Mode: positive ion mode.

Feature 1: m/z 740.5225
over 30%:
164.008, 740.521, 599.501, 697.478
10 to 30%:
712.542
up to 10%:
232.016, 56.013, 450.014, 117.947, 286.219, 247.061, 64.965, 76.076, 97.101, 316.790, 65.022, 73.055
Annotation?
Best ion formula, uncertain: C41H75NO8P+. Observed at 910 s.

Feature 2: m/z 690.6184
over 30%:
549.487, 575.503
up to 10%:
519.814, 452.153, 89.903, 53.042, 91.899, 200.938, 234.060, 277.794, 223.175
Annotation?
Likely inorganic or metal-containing ion. This scan alone may not settle the call. Estimated probability 0.78. Observed at 909 s.

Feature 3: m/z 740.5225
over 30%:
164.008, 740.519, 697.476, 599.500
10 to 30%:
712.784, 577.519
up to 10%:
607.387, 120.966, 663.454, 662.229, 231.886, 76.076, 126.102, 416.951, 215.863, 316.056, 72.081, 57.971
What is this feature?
Best ion formula, uncertain: C41H75NO8P+. This scan alone may not settle the call. Observed at 907 s.

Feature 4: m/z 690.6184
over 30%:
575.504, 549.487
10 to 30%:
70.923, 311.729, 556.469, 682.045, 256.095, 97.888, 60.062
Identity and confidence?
Likely inorganic or metal-containing ion. This scan alone may not settle the call. Estimated probability 0.78. Observed at 937 s.

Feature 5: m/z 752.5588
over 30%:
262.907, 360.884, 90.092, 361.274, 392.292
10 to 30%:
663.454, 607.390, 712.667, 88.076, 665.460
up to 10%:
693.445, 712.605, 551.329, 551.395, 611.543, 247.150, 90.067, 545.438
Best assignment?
Best ion formula, uncertain: C43H79NO7P+. Much of the strong signal is not assigned to this ion. Observed at 908 s.

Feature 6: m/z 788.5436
over 30%:
184.073 [C5H15NO4P+]
10 to 30%:
185.077
up to 10%:
712.917, 186.078
Identity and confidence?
Ion C42H79NO10P+, likely [M+H]+ of C42H78NO10P; structure open. Class: Glycerophospholipids. This scan alone may not settle the call. Estimated probability 0.76. Observed at 932 s.

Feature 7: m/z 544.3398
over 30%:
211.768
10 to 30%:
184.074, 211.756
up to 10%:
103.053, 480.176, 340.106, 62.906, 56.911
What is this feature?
Best ion formula, uncertain: C28H51NO7P+. This scan alone may not settle the call. Much of the strong signal is not assigned to this ion. Observed at 924 s.

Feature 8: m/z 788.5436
over 30%:
184.073 [C5H15NO4P+]
10 to 30%:
185.077
up to 10%:
186.077
What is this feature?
Probably PS 36:2, C42H78NO10P, as [M+H]+. Estimated probability 0.84. Observed at 911 s.

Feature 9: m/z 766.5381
over 30%:
651.534, 104.071 [C4H10NO2+], 102.128 [C6H16N+], 341.304 [C21H41O3+]
10 to 30%:
164.008, 725.374, 712.800, 311.238 [C22H31O+]
up to 10%:
766.531 [precursor], 155.011 [C3H8O5P+], 421.271 [C21H42O6P+], 356.886, 395.316 [C24H43O4+], 123.117 [C9H15+], 723.492, 179.961, 209.027, 60.062
Which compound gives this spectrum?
Best ion formula, uncertain: C43H77NO8P+. Estimated probability 0.79. Observed at 907 s.

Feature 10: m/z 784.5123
over 30%:
361.274 [C23H37O3+], 207.998, 184.073 [C5H15NO4P+]
10 to 30%:
712.926, 392.293 [C20H43NO4P+]
up to 10%:
784.507 [precursor], 577.516, 131.981, 310.133, 725.500, 95.027, 55.985, 243.075, 273.022, 308.757, 275.721
Annotation?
Ion C42H75NO10P+, likely [M+H]+ of C42H74NO10P; structure open. Class: Glycerophospholipids. Estimated probability 0.89. Observed at 922 s.

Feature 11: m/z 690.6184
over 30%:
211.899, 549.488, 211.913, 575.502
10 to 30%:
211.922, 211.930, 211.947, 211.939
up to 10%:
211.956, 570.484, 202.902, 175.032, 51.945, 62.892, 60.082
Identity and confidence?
Likely inorganic or metal-containing ion. Estimated probability 0.80. Observed at 923 s.

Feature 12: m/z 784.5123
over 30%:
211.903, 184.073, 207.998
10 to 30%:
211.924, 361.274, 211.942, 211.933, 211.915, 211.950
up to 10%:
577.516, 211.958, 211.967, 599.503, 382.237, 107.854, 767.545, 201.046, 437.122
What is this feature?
Best ion formula, uncertain: C42H75NO10P+. Much of the strong signal is not assigned to this ion. Observed at 929 s.

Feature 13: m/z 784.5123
over 30%:
207.998, 184.073 [C5H15NO4P+]
10 to 30%:
725.498 [C40H72NO8P+•], 577.517, 711.604, 784.505 [precursor], 601.505 [C35H69O7+]
up to 10%:
185.077, 60.995, 711.665, 74.016, 258.836, 59.942
Annotation?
Probably PS 36:4, C42H74NO10P, as [M+H]+. Estimated probability 0.78. Observed at 915 s.

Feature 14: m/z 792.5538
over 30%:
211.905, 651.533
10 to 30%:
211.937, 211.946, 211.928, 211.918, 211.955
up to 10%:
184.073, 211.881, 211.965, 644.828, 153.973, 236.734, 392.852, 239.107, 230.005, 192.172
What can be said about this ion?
Best ion formula, uncertain: C45H79NO8P+. Much of the strong signal is not assigned to this ion. Observed at 915 s.

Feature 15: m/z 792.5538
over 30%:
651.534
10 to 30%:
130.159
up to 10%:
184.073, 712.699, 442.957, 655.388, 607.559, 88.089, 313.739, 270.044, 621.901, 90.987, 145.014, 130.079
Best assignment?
Composition C45H79NO8P+; not identified further. Observed at 908 s.

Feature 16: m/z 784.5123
over 30%:
184.073 [C5H15NO4P+], 207.998
10 to 30%:
712.763, 577.519 [C37H69O4+], 601.507 [C38H67NO4+•], 725.501 [C40H72NO8P+•]
up to 10%:
382.079, 122.082 [C4H12NO3+], 298.970, 243.300, 655.120, 621.391 [C35H58O7P+], 164.821, 74.050
What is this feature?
Probably PS 36:4, C42H74NO10P, as [M+H]+. Estimated probability 0.77. Observed at 911 s.

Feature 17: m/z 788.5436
over 30%:
184.073 [C5H15NO4P+]
10 to 30%:
185.077
up to 10%:
713.227, 186.078, 186.053
Which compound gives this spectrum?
Probably PS 36:2, C42H78NO10P, as [M+H]+. Estimated probability 0.82. Observed at 921 s.

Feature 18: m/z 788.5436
over 30%:
184.073 [C5H15NO4P+]
10 to 30%:
185.077
up to 10%:
712.889, 186.078, 65.004, 712.948, 418.107
What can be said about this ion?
Ion C42H79NO10P+, likely [M+H]+ of C42H78NO10P; structure open. Class: Glycerophospholipids. This scan alone may not settle the call. Estimated probability 0.76. Observed at 935 s.

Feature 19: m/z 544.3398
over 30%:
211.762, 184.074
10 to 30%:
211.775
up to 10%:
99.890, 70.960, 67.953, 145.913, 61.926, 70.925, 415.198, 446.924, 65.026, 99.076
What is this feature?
Best ion formula, uncertain: C28H51NO7P+. This scan alone may not settle the call. Much of the strong signal is not assigned to this ion. Observed at 920 s.

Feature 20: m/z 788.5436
over 30%:
184.073 [C5H15NO4P+]
10 to 30%:
185.077
up to 10%:
186.078
Best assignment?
Probably PS 36:2, C42H78NO10P, as [M+H]+. Estimated probability 0.84. Observed at 907 s.

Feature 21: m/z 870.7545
over 30%:
226.216 [C14H28NO+], 547.472 [C35H63O4+], 280.264 [C18H34NO+], 493.425 [C31H57O4+], 198.185 [C12H24NO+], 575.503 [C37H67O4+]
10 to 30%:
712.706
up to 10%:
308.294 [C20H38NO+], 66.988, 224.897, 355.310, 708.030, 65.042, 199.079, 112.044, 270.196, 121.071, 65.098
What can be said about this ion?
Best ion formula, uncertain: C55H100NO6+. Class: Glycerolipids. Estimated probability 0.89. Observed at 908 s.

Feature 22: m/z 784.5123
over 30%:
207.998, 184.073 [C5H15NO4P+]
10 to 30%:
712.885, 686.436, 725.502 [C40H72NO8P+•]
up to 10%:
601.508, 122.081 [C4H12NO3+], 577.519 [C37H69O4+], 686.505, 638.483, 262.090, 185.077, 156.803, 233.960, 517.134, 309.255 [C16H38O3P+], 398.193 [C16H33NO8P+], 319.008
Best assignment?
Probably PS 36:4, C42H74NO10P, as [M+H]+. Estimated probability 0.77. Observed at 907 s.

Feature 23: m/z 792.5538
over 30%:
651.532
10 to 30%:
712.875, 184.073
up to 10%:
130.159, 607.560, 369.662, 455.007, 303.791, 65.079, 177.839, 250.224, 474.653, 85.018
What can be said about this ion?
Composition C45H79NO8P+; not identified further. Observed at 912 s.

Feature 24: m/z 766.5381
over 30%:
651.534 [C39H74NO4P+•], 104.071 [C4H10NO2+]
10 to 30%:
341.305 [C21H41O3+], 712.651, 311.237 [C22H31O+], 155.010 [C3H8O5P+]
up to 10%:
725.372, 267.267, 293.226 [C22H29+], 766.529, 164.008, 179.807, 178.174, 530.645, 511.741, 112.896, 146.071, 65.925
Which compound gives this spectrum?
Best ion formula, uncertain: C43H77NO8P+. Estimated probability 0.79. Observed at 910 s.

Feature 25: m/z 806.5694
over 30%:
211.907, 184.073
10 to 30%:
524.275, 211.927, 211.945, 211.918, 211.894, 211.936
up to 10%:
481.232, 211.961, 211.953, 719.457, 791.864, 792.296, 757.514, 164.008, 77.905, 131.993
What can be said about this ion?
Best ion formula, uncertain: C46H81NO8P+. Much of the strong signal is not assigned to this ion. Observed at 924 s.

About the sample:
Source: Saccharomyces cerevisiae
Acquired on: Q Exactive
Study design: Targeted lipidomics validation of LipidCreator transition lists in a yeast lipid matrix. Target lipids were spiked into Saccharomyces cerevisiae extract alongside decoy lipids to assess true and false identifications. No experimental group comparison is designed.
Method: LC-MS PRM, Q Exactive HF, C18 reverse phase
Material: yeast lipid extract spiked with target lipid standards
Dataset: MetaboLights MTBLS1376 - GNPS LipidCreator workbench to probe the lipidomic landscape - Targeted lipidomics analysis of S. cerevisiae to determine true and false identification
